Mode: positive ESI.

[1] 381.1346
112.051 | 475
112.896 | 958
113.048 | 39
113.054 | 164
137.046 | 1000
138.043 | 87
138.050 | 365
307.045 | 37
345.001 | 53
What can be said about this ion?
Unknown. tR 201 s. CE 35.

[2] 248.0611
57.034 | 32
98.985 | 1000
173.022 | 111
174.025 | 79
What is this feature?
Tentatively glycero-3-phospho-(1'-glycerol), O=P(O)(OCC(O)CO)OCC(O)CO (C6H15O8P, [M+H]+). What was isolated is the M+1 isotope of that ion. tR 310 s. CE 35.

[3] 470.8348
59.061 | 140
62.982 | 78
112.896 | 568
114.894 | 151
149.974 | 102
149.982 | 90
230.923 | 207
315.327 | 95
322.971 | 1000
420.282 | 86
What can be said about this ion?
Reads as inorganic or metal-containing ion. tR 314 s. CE 35.

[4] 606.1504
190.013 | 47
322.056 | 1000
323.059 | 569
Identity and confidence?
Unassigned. tR 297 s. CE 35.

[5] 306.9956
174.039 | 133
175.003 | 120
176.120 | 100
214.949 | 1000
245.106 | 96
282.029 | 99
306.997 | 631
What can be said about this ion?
Reads as inorganic or metal-containing ion. This scan alone may not settle the call. tR 309 s. CE 35.

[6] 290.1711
72.081 | 1000 = C4H10N+
74.060 | 616 = C3H8NO+
75.044 | 162 = C3H7O2+
115.076 | 191 = C6H11O2+
128.107 | 262 = C7H14NO+
128.992 | 140
142.848 | 148
170.055 | 139
173.129 | 433 = C8H17N2O2+
191.103 | 320 = C7H15N2O4+ (loss of C5H9NO)
201.124 | 276 = C9H17N2O3+ (loss of C3H7NO2)
216.049 | 132
277.824 | 151
Annotation?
Tentatively Val-Thr-Ala, CC(NC(=O)C(NC(=O)C(N)C(C)C)C(C)O)C(=O)O or a related isomer (C12H23N3O5, [M+H]+). tR 283 s. CE 35.
Ranked candidates for C12H23N3O5 [M+H]+: Val-Thr-Ala, CC(NC(=O)C(NC(=O)C(N)C(C)C)C(C)O)C(=O)O 26%; none of these 74%

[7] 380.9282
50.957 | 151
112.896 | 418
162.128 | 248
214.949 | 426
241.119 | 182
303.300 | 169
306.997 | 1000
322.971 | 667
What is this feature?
Reads as inorganic or metal-containing ion. tR 312 s. CE 35.

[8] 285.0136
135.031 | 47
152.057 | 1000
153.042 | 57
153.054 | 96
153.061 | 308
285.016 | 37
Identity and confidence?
Ion formula C6H15KO8P+; adduct and structure open. This ion alone may not settle the call. Much of the strong signal is not assigned to this ion. tR 308 s. CE 35.

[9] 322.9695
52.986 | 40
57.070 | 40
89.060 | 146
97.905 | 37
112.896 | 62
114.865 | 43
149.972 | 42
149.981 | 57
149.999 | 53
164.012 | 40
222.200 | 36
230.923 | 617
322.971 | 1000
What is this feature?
Reads as inorganic or metal-containing ion. tR 308 s. CE 35.

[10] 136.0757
53.971 | 67
62.050 | 62
65.039 | 93 = C5H5+ (loss of C3H5NO)
83.876 | 71
86.902 | 74
89.045 | 82
91.055 | 1000 = C7H7+ (loss of CH3NO)
95.951 | 62
119.036 | 97
119.050 | 166 = C8H7O+ (loss of NH3)
136.076 | 242 = precursor
What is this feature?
Ion formula C8H10NO+; adduct and structure open. Likely class: Phenols. This scan alone may not settle the call. The spectrum may be mixed. tR 333 s. CE 35.

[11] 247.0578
98.985 | 1000 = H4O4P+
173.022 | 213 = C3H10O6P+ (loss of C3H6O2)
Annotation?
[M+H]+ of C6H15O8P, probably glycero-3-phospho-(1'-glycerol), O=P(O)(OCC(O)CO)OCC(O)CO. tR 307 s. CE 35.
Ranked candidates for C6H15O8P [M+H]+: glycero-3-phospho-(1'-glycerol), O=P(O)(OCC(O)CO)OCC(O)CO 72%; O=P(O)(OCC(O)CO)OC(CO)CO 4%; none of these 24%

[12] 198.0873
68.915 | 82
74.931 | 153
78.972 | 101
110.072 | 1000 = C5H8N3+ (loss of C3H4O3)
156.077 | 171 = C6H10N3O2+ (loss of C2H2O)
Identity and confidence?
C8H12N3O3+; most likely C8H11N3O3 as [M+H]+. No structure assigned. tR 294 s. CE 35.
Ranked candidates for C8H11N3O3 [M+H]+: N-Acetylhistidine, CC(=O)NC(Cc1cnc[nH]1)C(=O)O 21%; none of these 79%

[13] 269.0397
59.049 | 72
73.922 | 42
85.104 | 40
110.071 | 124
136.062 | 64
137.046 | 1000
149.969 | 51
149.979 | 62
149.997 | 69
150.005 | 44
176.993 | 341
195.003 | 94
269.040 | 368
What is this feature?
Ion formula C6H15NaO8P+; adduct and structure open. This ion alone may not settle the call. Much of the strong signal is not assigned to this ion. tR 310 s. CE 35.

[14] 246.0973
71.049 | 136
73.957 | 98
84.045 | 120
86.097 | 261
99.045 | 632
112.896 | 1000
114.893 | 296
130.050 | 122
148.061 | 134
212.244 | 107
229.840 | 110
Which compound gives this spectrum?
Ion formula C10H16NO6+; adduct and structure open. Much of the strong signal is not assigned to this ion. tR 326 s. CE 35.

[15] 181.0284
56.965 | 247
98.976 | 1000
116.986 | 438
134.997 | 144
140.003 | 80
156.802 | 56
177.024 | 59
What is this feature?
Reads as inorganic or metal-containing ion. tR 277 s. CE 35.

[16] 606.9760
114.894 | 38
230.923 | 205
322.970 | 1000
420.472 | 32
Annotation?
Reads as inorganic or metal-containing ion. tR 311 s. CE 35.

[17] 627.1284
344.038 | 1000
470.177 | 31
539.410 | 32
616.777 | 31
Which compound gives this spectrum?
Ion formula probably C20H25KN10NaO10+. This ion alone may not settle the call. tR 294 s. CE 35.

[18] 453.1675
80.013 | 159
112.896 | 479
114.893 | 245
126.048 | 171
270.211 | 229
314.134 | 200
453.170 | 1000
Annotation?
Ion formula probably C24H30KO6+. This ion alone may not settle the call. Much of the strong signal is not assigned to this ion. tR 267 s. CE 35.

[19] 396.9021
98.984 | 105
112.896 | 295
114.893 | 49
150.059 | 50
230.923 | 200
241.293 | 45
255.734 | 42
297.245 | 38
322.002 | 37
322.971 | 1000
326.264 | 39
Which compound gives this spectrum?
Reads as inorganic or metal-containing ion. tR 310 s. CE 35.

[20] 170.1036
59.061 | 1000 = C2H7N2+
Best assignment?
C6H12N5O+; most likely C6H11N5O as [M+H]+. No structure assigned. tR 193 s. CE 35.

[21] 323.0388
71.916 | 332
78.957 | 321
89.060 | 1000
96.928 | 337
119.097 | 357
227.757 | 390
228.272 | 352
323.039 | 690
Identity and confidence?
Ion formula C10H12KN4O6+; adduct and structure open. This ion alone may not settle the call. Much of the strong signal is not assigned to this ion. tR 214 s. CE 35.

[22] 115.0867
55.055 | 30
69.070 | 40
70.066 | 1000 = C4H8N+ (loss of CH3NO)
79.054 | 56
96.081 | 40
97.076 | 56 = C5H9N2+ (loss of H2O)
115.087 | 85 = precursor
Identity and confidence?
C5H11N2O+; most likely C5H10N2O as [M+H]+. No structure assigned. tR 311 s. CE 35.
Ranked candidates: 3-aminopiperidin-2-one, NC1CCCNC1=O as [M+H]+ 37%; prolinamide, NC(=O)C1CCCN1 as [M+H]+ 6%; Ornithine, NCCCC(N)C(=O)O as [M+H-H2O]+ 5%; none of these 52%

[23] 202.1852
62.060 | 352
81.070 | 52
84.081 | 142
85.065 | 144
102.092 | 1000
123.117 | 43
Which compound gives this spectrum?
Unassigned. tR 205 s. CE 35.

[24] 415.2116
50.951 | 67
53.061 | 73
86.069 | 77
93.950 | 78
112.896 | 242
114.894 | 114
119.086 | 1000 = C9H11+
280.820 | 83
406.390 | 82
Which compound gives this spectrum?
Ion formula probably C24H31O6+. This scan alone may not settle the call. tR 267 s. CE 35.
Ranked candidates: Schizandrin, COc1cc2c(c(OC)c1OC)-c1c(cc(OC)c(OC)c1OC)CC(C)(O)C(C)C2 as [M+H-H2O]+ 26%; Dimethyldibenzylidene sorbitol, Cc1ccc(C2OC3COC(c4ccc(C)c(C)c4)OC3C(C(O)CO)O2)cc1C as [M+H]+ 5%; CCc1ccc(C2OC3COC(c4ccc(CC)cc4)OC3C(C(O)CO)O2)cc1 as [M+H]+ 3%; none of these 66%

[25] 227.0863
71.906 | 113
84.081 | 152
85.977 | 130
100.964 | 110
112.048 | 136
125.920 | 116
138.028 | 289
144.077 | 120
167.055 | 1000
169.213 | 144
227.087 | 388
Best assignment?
Reads as siloxane background ion. tR 278 s. CE 35.

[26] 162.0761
56.050 | 341 = C3H6N+
59.049 | 71 = C3H7O+
62.060 | 68 = C2H8NO+
68.989 | 62
82.097 | 61
84.045 | 1000 = C4H6NO+ (loss of C2H6O3)
116.071 | 393 = C5H10NO2+ (loss of CH2O2)
130.050 | 158 = C5H8NO3+ (loss of CH4O)
Which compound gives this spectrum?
[M+H]+ of C6H11NO4, probably Glutamic acid gamma methyl ester, COC(=O)CCC(N)C(=O)O. Likely class: Carboxylic acids and derivatives. tR 324 s. CE 35.
Ranked candidates for C6H11NO4 [M+H]+: Glutamic acid gamma methyl ester, COC(=O)CCC(N)C(=O)O 84%; none of these 16%

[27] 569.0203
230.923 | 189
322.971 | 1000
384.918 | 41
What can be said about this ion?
Reads as inorganic or metal-containing ion. tR 311 s. CE 35.

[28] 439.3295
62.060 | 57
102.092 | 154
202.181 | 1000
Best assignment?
No annotation. tR 214 s. CE 35.

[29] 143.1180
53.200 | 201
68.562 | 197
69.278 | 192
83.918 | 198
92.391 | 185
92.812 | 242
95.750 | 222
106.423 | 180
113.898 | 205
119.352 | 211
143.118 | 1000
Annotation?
Ion formula C7H15N2O+; adduct and structure open. This scan alone may not settle the call. Much of the strong signal is not assigned to this ion. tR 320 s. CE 35.

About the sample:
Species: Vibrio cholerae
Instrument: Thermo Fusion Orbitrap
Run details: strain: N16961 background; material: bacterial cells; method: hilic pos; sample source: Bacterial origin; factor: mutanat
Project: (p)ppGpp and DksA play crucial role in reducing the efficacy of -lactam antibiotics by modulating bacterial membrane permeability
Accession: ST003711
